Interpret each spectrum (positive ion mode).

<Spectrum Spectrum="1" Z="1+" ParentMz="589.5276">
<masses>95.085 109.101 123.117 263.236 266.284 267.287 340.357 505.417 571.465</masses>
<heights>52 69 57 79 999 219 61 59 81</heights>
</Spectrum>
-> Best ion formula, uncertain: C37H69N2O3+. This ion alone may not settle the call. Elutes at 61.8 min.
Peak formulas, by exact mass: 95.085: C7H11+; 109.101: C8H13+; 123.117: C9H15+; 263.236: C18H31O+; 266.284: C18H36N+; 340.357: C22H46NO+

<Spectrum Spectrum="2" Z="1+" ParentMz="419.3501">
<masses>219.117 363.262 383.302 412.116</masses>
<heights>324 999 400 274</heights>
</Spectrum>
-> Best ion formula, uncertain: C27H47O3+. Elutes at 62.0 min.

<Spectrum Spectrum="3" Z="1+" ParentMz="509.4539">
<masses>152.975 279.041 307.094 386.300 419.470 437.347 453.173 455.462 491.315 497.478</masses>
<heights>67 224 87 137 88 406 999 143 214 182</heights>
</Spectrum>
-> Best ion formula, uncertain: C32H61O4+. This scan alone may not settle the call. Some main peaks are unassigned, so the spectrum may be mixed. Elutes at 62.1 min.

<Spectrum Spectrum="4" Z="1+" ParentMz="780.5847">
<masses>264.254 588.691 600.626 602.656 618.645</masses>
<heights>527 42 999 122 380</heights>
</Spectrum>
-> Best ion formula, uncertain: C45H83NO7P+. This scan alone may not settle the call. Some main peaks are unassigned, so the spectrum may be mixed. Elutes at 62.1 min.

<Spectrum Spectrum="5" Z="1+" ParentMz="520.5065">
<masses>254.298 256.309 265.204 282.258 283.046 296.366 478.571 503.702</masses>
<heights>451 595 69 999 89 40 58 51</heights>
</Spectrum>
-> Best ion formula, uncertain: C34H66NO2+. This scan alone may not settle the call. Elutes at 62.3 min.

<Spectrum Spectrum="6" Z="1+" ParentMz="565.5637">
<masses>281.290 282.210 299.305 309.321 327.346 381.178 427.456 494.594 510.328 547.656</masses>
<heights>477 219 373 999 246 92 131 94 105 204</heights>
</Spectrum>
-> Best ion formula, uncertain: C36H73N2O2+. Elutes at 62.4 min.

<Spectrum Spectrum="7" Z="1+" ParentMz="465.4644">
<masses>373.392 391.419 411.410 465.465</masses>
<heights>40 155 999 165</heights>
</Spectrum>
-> Best ion formula, uncertain: C31H61O2+. This ion alone may not settle the call. Some main peaks are unassigned, so the spectrum may be mixed. Elutes at 62.4 min.

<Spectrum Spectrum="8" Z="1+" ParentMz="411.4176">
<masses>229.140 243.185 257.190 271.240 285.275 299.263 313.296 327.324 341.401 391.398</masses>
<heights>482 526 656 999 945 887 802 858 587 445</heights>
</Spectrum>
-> Best ion formula, uncertain: C27H55O2+. This scan alone may not settle the call. Some main peaks are unassigned, so the spectrum may be mixed. Elutes at 62.4 min.

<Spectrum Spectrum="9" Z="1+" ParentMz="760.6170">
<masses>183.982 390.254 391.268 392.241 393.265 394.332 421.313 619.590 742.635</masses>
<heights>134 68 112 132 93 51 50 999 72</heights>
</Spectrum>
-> Best ion formula, uncertain: C43H87NO7P+. Elutes at 62.5 min.
Peak formulas, by exact mass: 394.332: C24H44NO3+

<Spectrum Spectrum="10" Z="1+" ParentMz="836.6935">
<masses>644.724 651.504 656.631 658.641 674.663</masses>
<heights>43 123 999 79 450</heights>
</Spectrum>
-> A weak lead: HexCer 44:3;O2, C50H93NO8, [M+H]+. Elutes at 62.6 min.
Peak formulas, by exact mass: 651.504: C38H69NO7+•

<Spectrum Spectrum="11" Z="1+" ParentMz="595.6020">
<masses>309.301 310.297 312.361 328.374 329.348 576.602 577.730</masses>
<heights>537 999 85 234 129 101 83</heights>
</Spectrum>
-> Best ion formula, uncertain: C38H77N2O2+. The selected precursor is its M+2 isotope peak. Elutes at 62.6 min.

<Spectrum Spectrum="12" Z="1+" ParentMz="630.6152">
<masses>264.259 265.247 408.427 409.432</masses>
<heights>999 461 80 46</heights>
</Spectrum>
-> Best ion formula, uncertain: C42H80NO2+. This scan alone may not settle the call. Some main peaks are unassigned, so the spectrum may be mixed. Elutes at 62.7 min.

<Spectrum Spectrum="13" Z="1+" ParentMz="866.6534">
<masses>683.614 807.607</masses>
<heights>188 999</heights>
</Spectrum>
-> A weak lead: PC 40:1, C48H94NO8P, [M+Na]+. This scan alone may not settle the call. Elutes at 63.1 min.

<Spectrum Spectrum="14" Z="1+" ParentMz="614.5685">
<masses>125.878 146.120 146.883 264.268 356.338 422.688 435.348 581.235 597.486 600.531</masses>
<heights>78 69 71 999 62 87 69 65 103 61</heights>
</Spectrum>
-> Best ion formula, uncertain: C37H76NO5+. This scan alone may not settle the call. Elutes at 63.1 min.
Peak formulas, by exact mass: 264.268: C18H34N+

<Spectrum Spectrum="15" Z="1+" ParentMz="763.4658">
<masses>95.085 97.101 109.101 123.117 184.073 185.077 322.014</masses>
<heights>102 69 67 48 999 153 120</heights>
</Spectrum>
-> Low-mass fragments fit 109.101 C8H13+, 97.101 C7H13+, 95.085 C7H11+. Formula: undetermined. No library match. Elutes at 63.2 min.

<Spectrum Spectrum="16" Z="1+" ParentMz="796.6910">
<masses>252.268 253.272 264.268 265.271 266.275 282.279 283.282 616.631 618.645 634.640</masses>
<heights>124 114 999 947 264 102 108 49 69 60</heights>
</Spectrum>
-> Best ion formula, uncertain: C48H92NO7+. The selected precursor is its M+2 isotope peak. Elutes at 63.2 min.

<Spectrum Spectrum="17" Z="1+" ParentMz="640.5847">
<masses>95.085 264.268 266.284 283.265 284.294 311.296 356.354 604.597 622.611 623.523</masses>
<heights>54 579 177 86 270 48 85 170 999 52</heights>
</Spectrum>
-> Best ion formula, uncertain: C39H78NO5+. This scan alone may not settle the call. Elutes at 63.3 min.

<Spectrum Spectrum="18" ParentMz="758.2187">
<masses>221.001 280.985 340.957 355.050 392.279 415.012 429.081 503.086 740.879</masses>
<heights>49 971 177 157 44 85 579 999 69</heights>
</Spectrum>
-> Reads as siloxane background ion. This scan alone may not settle the call. Elutes at 63.4 min.

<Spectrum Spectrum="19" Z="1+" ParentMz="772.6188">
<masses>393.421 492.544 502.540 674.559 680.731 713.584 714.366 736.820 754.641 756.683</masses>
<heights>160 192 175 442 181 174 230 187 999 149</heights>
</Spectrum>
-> The ion is C44H87NO7P+. This scan alone may not settle the call. Elutes at 63.6 min.

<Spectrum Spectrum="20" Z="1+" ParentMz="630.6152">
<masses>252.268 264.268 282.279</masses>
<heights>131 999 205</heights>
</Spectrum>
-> A weak lead: Cer 42:2;O2, C42H81NO3, [M+H-H2O]+. Elutes at 63.6 min.
Peak formulas, by exact mass: 252.268: C17H34N+; 264.268: C18H34N+; 282.279: C18H36NO+

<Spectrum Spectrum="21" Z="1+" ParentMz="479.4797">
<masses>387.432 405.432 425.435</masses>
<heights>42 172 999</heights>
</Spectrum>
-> Best ion formula, uncertain: C32H63O2+. This scan alone may not settle the call. Elutes at 63.6 min.
Peak formulas, by exact mass: 425.435: C28H57O2+ loss of C4H6

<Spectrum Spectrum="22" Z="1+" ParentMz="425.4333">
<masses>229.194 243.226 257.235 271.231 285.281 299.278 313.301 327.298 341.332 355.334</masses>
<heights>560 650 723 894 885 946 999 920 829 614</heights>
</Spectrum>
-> Best ion formula, uncertain: C28H57O2+. Some main peaks are unassigned, so the spectrum may be mixed. Elutes at 63.7 min.

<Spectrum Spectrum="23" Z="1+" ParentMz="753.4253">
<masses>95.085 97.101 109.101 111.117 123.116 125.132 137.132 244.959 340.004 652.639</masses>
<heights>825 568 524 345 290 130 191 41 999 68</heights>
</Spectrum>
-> Low-mass fragments fit 137.132 C10H17+, 125.132 C9H17+, 123.116 C9H15+, 111.117 C8H15+, 109.101 C8H13+, 97.101 C7H13+, 95.085 C7H11+. Formula: undetermined. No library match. Elutes at 64.0 min.

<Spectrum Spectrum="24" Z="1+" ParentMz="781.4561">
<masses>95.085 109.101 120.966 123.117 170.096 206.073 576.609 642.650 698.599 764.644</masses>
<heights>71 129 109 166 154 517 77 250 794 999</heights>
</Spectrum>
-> Low-mass fragments fit 170.096 C12H12N+, 123.117 C9H15+, 109.101 C8H13+, 95.085 C7H11+. Formula: undetermined. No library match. Elutes at 64.0 min.

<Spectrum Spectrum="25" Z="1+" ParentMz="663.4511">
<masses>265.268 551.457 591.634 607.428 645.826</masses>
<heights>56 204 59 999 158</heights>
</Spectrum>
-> Likely Tris(2,4-di-tert-butylphenyl)phosphate, CC(C)(C)c1ccc(OP(=O)(Oc2ccc(C(C)(C)C)cc2C(C)(C)C)Oc2ccc(C(C)(C)C)cc2C(C)(C)C)c(C(C)(C)C)c1 (C42H63O4P, [M+H]+). Class: Organic phosphoric acids and derivatives. This scan alone may not settle the call. Elutes at 64.1 min.
Possible structures for C42H63O4P [M+H]+ (probability): Tris(2,4-di-tert-butylphenyl)phosphate, CC(C)(C)c1ccc(OP(=O)(Oc2ccc(C(C)(C)C)cc2C(C)(C)C)Oc2ccc(C(C)(C)C)cc2C(C)(C)C)c(C(C)(C)C)c1 80%; tris(3,5-ditert-butylphenyl) phosphate, CC(C)(C)c1cc(OP(=O)(Oc2cc(C(C)(C)C)cc(C(C)(C)C)c2)Oc2cc(C(C)(C)C)cc(C(C)(C)C)c2)cc(C(C)(C)C)c1 3%; not listed 17%
Peak formulas, by exact mass: 607.428: C39H60O3P+ loss of C3H4O

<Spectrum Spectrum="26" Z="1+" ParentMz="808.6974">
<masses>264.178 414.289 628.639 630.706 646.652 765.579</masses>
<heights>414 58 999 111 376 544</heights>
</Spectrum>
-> The ion is C49H94NO7+. This scan alone may not settle the call. Elutes at 64.3 min.

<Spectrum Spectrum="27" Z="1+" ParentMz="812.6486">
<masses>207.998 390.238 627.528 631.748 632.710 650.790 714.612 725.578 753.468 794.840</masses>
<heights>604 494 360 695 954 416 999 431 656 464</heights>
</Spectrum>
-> The ion is C47H91NO7P+. This scan alone may not settle the call. Elutes at 64.4 min.

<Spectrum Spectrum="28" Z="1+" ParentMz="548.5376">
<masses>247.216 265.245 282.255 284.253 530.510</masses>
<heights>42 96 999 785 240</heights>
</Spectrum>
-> Best ion formula, uncertain: C36H70NO2+. This scan alone may not settle the call. Elutes at 64.5 min.

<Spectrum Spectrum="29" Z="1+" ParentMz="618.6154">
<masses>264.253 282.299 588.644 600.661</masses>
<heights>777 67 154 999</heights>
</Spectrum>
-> The ion is C41H80NO2+. This scan alone may not settle the call. Some main peaks are unassigned, so the spectrum may be mixed. Elutes at 64.7 min.

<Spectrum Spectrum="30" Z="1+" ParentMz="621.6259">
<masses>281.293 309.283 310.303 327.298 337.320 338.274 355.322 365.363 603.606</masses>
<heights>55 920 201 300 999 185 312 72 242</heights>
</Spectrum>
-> The ion is C40H81N2O2+. This scan alone may not settle the call. Elutes at 64.8 min.

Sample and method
Source: Mus musculus
Instrument: LTQ Orbitrap Velos
Sample: method: LC-MS/MS lipidomics, positive mode, C18 150 mm; strain: C57BL/6J; treatment: wild-type West Nile virus; extract: MPLEx chloroform/methanol, lipid phase; time: 4 days; material: brain cortex
Data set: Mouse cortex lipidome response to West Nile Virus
